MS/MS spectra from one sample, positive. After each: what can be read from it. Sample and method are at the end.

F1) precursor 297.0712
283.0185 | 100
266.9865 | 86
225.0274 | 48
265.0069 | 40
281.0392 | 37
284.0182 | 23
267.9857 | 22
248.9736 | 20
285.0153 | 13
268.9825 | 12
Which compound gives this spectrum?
Reads as metal adduct ion. Estimated probability 0.70. Observed at 286 s.

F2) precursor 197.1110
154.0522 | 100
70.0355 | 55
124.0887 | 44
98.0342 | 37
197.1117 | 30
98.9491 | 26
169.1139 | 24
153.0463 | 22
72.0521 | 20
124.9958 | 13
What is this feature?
Not annotated. Observed at 251 s.

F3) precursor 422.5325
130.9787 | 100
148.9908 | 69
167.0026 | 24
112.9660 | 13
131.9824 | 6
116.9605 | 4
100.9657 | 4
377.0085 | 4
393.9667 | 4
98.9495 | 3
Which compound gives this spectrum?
Reads as inorganic or metal-containing ion. Estimated probability 0.80. Observed at 110 s.

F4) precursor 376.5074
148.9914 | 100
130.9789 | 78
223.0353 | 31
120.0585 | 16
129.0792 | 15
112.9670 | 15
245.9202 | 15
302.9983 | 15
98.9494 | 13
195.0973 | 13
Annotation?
Reads as inorganic or metal-containing ion. A better scan would help confirm this. Estimated probability 0.78. Observed at 190 s.

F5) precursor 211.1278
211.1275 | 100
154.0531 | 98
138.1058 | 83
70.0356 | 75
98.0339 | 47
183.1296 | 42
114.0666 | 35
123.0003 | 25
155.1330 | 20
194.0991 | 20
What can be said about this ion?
Unassigned. Observed at 80 s.

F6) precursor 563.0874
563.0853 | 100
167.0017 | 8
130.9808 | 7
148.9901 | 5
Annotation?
Reads as inorganic or metal-containing ion. A better scan would help confirm this. Estimated probability 0.78. Observed at 309 s.

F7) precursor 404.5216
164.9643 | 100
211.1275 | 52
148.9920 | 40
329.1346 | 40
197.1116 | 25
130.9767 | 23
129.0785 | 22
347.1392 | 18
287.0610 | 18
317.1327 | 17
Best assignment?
Reads as inorganic or metal-containing ion. A better scan would help confirm this. Estimated probability 0.78. Observed at 161 s.

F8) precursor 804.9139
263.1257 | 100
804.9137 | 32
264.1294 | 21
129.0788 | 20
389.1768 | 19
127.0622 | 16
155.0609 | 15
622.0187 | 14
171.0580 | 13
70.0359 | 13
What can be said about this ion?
Not annotated. Observed at 193 s.

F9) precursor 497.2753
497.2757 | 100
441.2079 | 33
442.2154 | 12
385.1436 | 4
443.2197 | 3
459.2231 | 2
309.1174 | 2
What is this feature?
Tentative composition C26H34N8NaO+. A better scan would help confirm this. Observed at 341 s.

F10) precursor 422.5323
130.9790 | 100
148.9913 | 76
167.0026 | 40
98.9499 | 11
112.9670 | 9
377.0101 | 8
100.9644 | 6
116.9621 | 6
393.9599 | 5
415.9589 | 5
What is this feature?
Reads as inorganic or metal-containing ion. Estimated probability 0.80. Observed at 296 s.

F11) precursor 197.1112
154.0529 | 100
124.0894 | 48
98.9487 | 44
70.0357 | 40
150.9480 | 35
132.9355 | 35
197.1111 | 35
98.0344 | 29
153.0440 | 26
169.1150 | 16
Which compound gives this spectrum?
Neutral losses: CO to 169.1150. Observed at 100 s.

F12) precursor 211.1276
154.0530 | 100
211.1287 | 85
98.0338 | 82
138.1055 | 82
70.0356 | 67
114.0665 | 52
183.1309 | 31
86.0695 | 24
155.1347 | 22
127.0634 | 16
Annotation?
Unknown. Observed at 265 s.

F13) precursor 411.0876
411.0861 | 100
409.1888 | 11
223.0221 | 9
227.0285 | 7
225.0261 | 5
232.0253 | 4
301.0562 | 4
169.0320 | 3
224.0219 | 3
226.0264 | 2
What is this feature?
Reads as metal adduct ion. Estimated probability 0.53. Observed at 318 s.

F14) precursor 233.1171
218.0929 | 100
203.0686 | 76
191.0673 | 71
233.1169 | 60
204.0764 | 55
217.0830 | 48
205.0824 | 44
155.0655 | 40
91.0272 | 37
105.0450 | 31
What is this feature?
No annotation. Observed at 229 s.

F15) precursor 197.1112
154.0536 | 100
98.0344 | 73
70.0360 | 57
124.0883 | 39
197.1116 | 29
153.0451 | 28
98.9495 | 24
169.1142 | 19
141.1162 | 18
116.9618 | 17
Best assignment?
No confident match or formula. Observed at 281 s.

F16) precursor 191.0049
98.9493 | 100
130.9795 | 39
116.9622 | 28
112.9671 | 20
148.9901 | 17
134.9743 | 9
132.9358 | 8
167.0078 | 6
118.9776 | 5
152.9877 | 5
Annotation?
Reads as inorganic or metal-containing ion. Estimated probability 0.80. Observed at 94 s.

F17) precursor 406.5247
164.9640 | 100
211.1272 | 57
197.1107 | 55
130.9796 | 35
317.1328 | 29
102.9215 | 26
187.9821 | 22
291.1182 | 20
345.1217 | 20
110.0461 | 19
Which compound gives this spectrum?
Reads as inorganic or metal-containing ion. A better scan would help confirm this. Estimated probability 0.78. Observed at 156 s.

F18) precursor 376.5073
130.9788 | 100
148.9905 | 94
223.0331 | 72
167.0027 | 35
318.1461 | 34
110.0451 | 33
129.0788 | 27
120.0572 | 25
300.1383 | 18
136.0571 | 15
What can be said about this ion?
Reads as inorganic or metal-containing ion. A better scan would help confirm this. Estimated probability 0.78. Observed at 225 s.

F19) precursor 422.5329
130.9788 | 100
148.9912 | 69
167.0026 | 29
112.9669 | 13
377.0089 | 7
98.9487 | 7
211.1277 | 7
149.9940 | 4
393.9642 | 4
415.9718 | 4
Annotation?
Reads as inorganic or metal-containing ion. Estimated probability 0.80. Observed at 149 s.

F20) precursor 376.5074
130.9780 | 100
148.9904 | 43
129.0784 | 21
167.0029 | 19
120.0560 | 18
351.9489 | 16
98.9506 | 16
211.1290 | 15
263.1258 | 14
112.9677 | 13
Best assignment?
Reads as inorganic or metal-containing ion. A better scan would help confirm this. Estimated probability 0.78. Observed at 152 s.

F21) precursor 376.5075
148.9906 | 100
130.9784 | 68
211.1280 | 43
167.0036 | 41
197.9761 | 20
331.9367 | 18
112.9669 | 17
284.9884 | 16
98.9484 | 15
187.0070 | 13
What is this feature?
Reads as inorganic or metal-containing ion. A better scan would help confirm this. Estimated probability 0.78. Observed at 73 s.

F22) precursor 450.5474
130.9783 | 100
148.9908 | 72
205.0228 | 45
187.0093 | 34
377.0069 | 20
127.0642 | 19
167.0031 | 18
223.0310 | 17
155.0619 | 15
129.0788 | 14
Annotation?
No annotation. Observed at 174 s.

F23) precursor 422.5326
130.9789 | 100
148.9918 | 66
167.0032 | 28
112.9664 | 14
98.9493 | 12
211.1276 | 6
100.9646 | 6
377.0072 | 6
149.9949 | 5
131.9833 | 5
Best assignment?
Reads as inorganic or metal-containing ion. Estimated probability 0.80. Observed at 187 s.

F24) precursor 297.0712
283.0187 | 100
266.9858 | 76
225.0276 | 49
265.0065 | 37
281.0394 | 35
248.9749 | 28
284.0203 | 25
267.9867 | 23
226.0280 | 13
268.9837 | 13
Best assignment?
Reads as metal adduct ion. Estimated probability 0.70. Observed at 318 s.

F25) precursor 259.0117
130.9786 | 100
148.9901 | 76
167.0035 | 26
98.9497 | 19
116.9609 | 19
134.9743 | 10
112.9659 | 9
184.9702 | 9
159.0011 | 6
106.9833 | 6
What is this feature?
Reads as inorganic or metal-containing ion. A better scan would help confirm this. Estimated probability 0.66. Observed at 251 s.

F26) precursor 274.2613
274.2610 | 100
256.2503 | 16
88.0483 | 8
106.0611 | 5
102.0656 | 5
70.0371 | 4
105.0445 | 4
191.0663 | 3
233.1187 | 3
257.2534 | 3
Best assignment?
Neutral losses: H2O to 256.2503. Observed at 254 s.

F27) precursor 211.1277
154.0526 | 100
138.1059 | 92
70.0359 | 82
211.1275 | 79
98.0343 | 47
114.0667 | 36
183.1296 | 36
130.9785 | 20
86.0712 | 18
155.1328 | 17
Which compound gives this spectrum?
Unassigned. Observed at 190 s.

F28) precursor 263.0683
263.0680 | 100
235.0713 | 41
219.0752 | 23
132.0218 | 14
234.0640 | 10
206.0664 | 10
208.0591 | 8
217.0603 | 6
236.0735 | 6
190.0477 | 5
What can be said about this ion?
Probably not a sample metabolite as such: calcium adduct ion, CaC9H16N2O3Na+. Estimated probability 0.51. Observed at 260 s.

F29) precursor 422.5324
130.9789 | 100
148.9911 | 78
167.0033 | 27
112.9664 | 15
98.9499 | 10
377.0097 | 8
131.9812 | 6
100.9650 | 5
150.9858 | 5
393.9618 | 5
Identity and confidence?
Reads as inorganic or metal-containing ion. Estimated probability 0.80. Observed at 223 s.

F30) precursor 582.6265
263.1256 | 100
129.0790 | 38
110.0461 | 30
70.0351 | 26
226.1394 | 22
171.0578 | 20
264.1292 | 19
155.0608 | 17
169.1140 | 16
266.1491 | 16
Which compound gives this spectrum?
No confident match or formula. Observed at 203 s.

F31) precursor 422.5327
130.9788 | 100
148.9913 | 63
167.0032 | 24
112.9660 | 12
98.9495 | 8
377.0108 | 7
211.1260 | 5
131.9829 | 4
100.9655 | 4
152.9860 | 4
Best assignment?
Reads as inorganic or metal-containing ion. Estimated probability 0.80. Observed at 79 s.

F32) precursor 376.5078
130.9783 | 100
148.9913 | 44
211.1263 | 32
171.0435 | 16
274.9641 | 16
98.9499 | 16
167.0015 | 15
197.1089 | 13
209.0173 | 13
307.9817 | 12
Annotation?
Reads as inorganic or metal-containing ion. A better scan would help confirm this. Estimated probability 0.78. Observed at 117 s.

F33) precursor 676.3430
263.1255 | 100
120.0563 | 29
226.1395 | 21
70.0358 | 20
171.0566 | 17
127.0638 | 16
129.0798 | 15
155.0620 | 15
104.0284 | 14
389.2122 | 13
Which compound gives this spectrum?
No confident match or formula. Observed at 199 s.

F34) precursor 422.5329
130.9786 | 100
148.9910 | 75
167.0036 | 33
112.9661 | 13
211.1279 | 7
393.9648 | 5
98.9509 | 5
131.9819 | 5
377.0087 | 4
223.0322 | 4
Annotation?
Reads as inorganic or metal-containing ion. Estimated probability 0.80. Observed at 262 s.

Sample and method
MS platform: impact HD
Preparation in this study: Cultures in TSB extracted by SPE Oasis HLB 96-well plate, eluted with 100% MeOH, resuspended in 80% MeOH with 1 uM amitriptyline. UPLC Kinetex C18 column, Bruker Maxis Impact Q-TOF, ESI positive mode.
Run type: pooled QC
Data set: Human Skin Microbiome Isolates
Keywords: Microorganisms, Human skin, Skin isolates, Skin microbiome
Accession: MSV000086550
